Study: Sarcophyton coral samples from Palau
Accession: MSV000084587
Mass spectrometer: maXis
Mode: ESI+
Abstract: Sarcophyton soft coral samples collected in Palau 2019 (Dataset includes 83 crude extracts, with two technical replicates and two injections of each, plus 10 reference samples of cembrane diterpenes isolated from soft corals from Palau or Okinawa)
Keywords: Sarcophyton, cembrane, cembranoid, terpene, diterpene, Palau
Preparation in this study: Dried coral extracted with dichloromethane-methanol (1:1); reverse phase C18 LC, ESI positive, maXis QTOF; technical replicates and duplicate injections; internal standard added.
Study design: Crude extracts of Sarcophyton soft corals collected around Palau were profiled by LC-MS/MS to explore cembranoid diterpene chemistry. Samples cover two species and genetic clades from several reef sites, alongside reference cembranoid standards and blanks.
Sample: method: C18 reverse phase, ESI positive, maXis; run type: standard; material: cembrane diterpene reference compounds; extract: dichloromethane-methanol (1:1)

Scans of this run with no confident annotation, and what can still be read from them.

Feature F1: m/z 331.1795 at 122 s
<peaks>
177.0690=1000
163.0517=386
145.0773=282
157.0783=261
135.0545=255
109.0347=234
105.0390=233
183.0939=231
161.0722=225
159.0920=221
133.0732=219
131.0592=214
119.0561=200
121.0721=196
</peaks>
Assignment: Small ions: 159.0920 C10H11N2+. Commonly read as 159.0920 (tryptophan immonium), though other structures fit.

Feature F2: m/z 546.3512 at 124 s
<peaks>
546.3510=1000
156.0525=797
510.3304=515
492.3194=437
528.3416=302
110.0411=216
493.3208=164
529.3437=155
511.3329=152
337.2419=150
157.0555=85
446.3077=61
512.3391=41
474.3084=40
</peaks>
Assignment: Mass differences fit 2 H2O to 510.3304, 3 H2O to 492.3194.

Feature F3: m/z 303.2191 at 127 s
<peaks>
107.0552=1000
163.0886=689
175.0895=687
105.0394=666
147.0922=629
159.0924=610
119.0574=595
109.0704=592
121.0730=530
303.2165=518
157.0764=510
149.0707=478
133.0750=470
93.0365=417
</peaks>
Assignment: Small ions: 157.0764 C10H9N2+, 147.0922 C9H11N2+.

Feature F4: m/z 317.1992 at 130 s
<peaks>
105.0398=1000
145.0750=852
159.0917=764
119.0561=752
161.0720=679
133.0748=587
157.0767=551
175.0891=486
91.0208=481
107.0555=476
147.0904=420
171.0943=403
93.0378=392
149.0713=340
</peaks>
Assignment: Small ions: 159.0917 C10H11N2+. Commonly read as 159.0917 (tryptophan immonium), though other structures fit.

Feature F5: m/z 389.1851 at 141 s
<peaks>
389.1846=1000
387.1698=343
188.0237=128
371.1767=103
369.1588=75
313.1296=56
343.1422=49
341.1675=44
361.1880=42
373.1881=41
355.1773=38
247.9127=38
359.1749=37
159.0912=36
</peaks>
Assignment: Mass differences fit CH2O to 359.1749, C2H6O to 343.1422. Small ions: 159.0912 C10H11N2+.

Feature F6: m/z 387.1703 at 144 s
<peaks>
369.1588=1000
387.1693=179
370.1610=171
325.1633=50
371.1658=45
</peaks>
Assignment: Tentative formulas, best first: C16H27N4O5S+ (score 0.21, explains 62%). Mass differences fit H2O to 369.1588.

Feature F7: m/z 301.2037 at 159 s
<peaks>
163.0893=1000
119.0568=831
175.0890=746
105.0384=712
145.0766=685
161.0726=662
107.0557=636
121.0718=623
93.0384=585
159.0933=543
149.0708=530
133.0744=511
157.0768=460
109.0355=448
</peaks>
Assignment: Small ions: 145.0766 C9H9N2+.

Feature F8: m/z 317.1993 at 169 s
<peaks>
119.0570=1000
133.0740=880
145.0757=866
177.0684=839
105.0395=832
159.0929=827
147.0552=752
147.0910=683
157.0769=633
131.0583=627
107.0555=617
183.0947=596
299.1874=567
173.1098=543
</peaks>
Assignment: Mass differences fit H2O to 299.1874. Small ions: 145.0757 C9H9N2+.
